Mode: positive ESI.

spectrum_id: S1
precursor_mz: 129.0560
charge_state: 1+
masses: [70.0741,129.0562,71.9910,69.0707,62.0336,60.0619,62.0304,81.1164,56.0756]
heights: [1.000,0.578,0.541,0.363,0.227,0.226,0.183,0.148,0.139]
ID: The ion is C6H10NS+. The selected precursor is its M+1 isotope peak. Retention 179 s.

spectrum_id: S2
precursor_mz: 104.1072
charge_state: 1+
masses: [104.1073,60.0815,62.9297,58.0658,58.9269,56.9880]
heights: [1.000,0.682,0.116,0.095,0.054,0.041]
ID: Tentatively Choline, C[N+](C)(C)CCO or a related isomer (C5H14NO, [M]+). Likely class: Organonitrogen compounds. (p = 0.61). Retention 1083 s.
Candidates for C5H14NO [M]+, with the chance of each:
Choline, C[N+](C)(C)CCO, p=46%
other, p=54%
Peak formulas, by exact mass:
58.0658: C3H8N+ (loss of C2H6O)
60.0815: C3H10N+ (loss of C2H4O)
104.1073: precursor

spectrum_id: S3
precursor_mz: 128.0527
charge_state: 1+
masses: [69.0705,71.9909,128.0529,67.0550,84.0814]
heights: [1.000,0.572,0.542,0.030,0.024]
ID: The ion is C6H10NS+. Likely class: Isothiocyanates. (p = 1.00). Retention 176 s.
Peak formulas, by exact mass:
69.0705: C5H9+ (loss of CHNS)
71.9909: C2H2NS+ (loss of C4H8)
128.0529: precursor

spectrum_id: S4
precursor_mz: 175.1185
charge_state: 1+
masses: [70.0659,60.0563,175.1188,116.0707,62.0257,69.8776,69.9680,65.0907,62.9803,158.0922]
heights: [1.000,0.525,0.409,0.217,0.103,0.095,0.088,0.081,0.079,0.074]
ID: [M+H]+ of C6H14N4O2; best candidate, uncertain: Arginine, NC(N)=NCCCC(N)C(=O)O. Likely class: Carboxylic acids and derivatives. (p = 0.66). Retention 1343 s.
Candidates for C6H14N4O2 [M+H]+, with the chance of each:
Arginine, NC(N)=NCCCC(N)C(=O)O, p=66%
other, p=34%
Peak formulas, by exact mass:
70.0659: C4H8N+
116.0707: C5H10NO2+ (loss of CH5N3)
158.0922: C6H12N3O2+ (loss of NH3)
175.1188: precursor

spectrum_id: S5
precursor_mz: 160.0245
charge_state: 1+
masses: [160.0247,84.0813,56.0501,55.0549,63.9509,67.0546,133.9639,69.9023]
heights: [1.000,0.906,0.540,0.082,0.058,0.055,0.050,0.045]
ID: Tentative formulas, best first: C6H10NS2+ (76% of fragment height). If C6H10NS2+: peaks explained: 84.0813 C5H10N+, 67.0546 C5H7+, 56.0501 C3H6N+, 55.0549 C4H7+. Retention 174 s.

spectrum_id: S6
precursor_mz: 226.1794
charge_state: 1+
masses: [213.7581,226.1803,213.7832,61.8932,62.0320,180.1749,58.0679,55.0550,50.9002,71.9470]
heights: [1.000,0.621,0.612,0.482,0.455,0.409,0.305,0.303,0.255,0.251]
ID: The ion is C13H24NO2+. This scan alone may not settle the call. Some main peaks are unassigned, so the spectrum may be mixed. Retention 203 s.

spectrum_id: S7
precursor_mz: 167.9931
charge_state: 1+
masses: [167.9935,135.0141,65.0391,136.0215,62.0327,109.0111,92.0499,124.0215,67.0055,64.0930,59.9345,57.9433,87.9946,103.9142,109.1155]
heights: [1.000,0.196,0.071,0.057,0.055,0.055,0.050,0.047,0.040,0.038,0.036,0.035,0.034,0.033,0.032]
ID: Ion C7H6NS2+, likely [M+H]+ of C7H5NS2; structure open. The call may need more than this one scan. (p = 0.70). Retention 212 s.
Candidates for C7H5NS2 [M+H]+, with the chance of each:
2-Mercaptobenzothiazole, Sc1nc2ccccc2s1, p=35%
other, p=65%
Peak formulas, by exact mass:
65.0391: C5H5+
92.0499: C6H6N+ (loss of CS2)
109.0111: C6H5S+ (loss of CHNS)
124.0215: C6H6NS+ (loss of CS)
135.0141: C7H5NS+•
136.0215: C7H6NS+ (loss of S)
167.9935: precursor

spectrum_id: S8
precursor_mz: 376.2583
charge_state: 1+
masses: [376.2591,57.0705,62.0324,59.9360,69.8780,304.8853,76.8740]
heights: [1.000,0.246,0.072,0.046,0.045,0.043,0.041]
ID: Tentative composition C21H34N3O3+. Another ion of the same compound would help confirm this. Retention 174 s.

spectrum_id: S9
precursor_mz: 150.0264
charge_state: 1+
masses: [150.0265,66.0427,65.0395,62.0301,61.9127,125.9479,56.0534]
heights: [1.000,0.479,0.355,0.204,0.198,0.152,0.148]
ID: Tentative composition C8H5O3+. The selected precursor is its M+1 isotope peak. Retention 179 s.

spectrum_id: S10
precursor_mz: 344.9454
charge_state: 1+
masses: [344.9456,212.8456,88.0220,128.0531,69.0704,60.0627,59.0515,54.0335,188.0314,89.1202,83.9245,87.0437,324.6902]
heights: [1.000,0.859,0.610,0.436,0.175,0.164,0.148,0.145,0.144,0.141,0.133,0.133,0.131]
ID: Unassigned. Retention 177 s.

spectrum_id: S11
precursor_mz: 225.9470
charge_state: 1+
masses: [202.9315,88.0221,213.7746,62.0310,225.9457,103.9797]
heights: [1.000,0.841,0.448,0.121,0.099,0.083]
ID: Reads as inorganic or metal-containing ion. (p = 0.65). Retention 327 s.

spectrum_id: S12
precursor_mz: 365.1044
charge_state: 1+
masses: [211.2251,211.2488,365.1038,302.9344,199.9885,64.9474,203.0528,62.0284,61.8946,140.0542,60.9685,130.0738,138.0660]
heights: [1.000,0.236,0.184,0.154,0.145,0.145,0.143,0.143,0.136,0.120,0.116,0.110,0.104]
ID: Losses from the precursor: C6H10O5 to 203.0528. Retention 728 s.

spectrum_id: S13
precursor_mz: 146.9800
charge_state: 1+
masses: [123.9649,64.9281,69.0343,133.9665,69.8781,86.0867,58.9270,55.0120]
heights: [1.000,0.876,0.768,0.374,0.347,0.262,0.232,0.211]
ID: Reads as inorganic or metal-containing ion. (p = 0.65). Retention 1096 s.

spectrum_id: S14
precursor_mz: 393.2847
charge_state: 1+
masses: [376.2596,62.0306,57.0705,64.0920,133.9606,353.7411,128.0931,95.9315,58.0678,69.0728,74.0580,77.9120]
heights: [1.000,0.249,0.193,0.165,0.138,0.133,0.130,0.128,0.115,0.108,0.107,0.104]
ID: Tentative composition C21H37N4O3+. This scan alone may not settle the call. (p = 0.70). Retention 174 s.
Peak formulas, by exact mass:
57.0705: C4H9+
376.2596: C21H34N3O3+ (loss of NH3)

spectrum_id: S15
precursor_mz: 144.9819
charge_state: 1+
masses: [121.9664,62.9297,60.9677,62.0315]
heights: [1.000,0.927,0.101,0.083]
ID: Reads as inorganic or metal-containing ion. (p = 0.65). Retention 243 s.

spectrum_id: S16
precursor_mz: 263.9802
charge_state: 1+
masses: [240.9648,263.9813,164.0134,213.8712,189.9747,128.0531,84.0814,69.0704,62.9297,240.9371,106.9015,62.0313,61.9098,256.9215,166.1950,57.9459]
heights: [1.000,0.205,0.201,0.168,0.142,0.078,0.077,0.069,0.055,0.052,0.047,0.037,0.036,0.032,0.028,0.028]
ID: No confident match or formula. Retention 177 s.

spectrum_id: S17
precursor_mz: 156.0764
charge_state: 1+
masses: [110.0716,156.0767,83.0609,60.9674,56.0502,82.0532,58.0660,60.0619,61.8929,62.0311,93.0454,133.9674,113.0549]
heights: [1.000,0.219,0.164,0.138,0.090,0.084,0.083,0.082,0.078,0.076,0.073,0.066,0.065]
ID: Likely histidine, NC(Cc1c[nH]cn1)C(=O)O (C6H9N3O2, [M+H]+). (p = 0.89). Retention 744 s.
Candidates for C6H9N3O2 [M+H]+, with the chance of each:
histidine, NC(Cc1c[nH]cn1)C(=O)O, p=89%
other, p=11%
Peak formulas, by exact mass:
56.0502: C3H6N+
58.0660: C3H8N+ (loss of C3H2N2O2)
83.0609: C4H7N2+ (*Cc1c[nH]cn1)
93.0454: C5H5N2+ (loss of CH5NO2)
110.0716: C5H8N3+ histidine immonium
156.0767: precursor

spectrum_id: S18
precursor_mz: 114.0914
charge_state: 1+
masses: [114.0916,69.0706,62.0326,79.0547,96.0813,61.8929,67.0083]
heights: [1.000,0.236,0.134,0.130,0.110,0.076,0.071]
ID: [M+H]+ of C6H11NO; best candidate, uncertain: Caprolactam, OC1=NCCCCC1. (p = 0.58). Retention 227 s.
Candidates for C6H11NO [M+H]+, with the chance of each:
Caprolactam, OC1=NCCCCC1, p=58%
2-iminocyclohexan-1-ol, N=C1CCCCC1O, p=6%
4-aminocyclohex-3-en-1-ol, NC1=CCC(O)CC1, p=5%
Cyclohexanone oxime, ON=C1CCCCC1, p=5%
other, p=26%
Peak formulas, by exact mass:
69.0706: C5H9+ (loss of CH3NO)
79.0547: C6H7+ (loss of H2O + NH3)
96.0813: C6H10N+ (loss of H2O)
114.0916: precursor

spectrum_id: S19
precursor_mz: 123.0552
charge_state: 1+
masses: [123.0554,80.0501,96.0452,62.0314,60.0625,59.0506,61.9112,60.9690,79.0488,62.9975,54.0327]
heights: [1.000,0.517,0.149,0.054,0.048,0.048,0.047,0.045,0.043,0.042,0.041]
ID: [M+H]+ of C6H6N2O; best candidate, uncertain: Nicotinamide, NC(=O)c1cccnc1. (p = 0.55). Retention 275 s.
Candidates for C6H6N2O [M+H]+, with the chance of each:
Nicotinamide, NC(=O)c1cccnc1, p=55%
Isonicotinamide, NC(=O)c1ccncc1, p=22%
other, p=23%
Peak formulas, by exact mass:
80.0501: C5H6N+ (loss of HNCO)
96.0452: C5H6NO+ (loss of HCN)
123.0554: precursor

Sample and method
Mass spectrometer: Thermo Q Exactive Orbitrap
Run type: standard
Material: internal standard mix
Run details: sample source: Internal Std; chromatography: HILIC; SeQuant ZIC-pHILIC (150 x 2.1mm, 5um)
Dataset: Exogenous L-serine supply protects against retinopathy of prematurity in a murine model
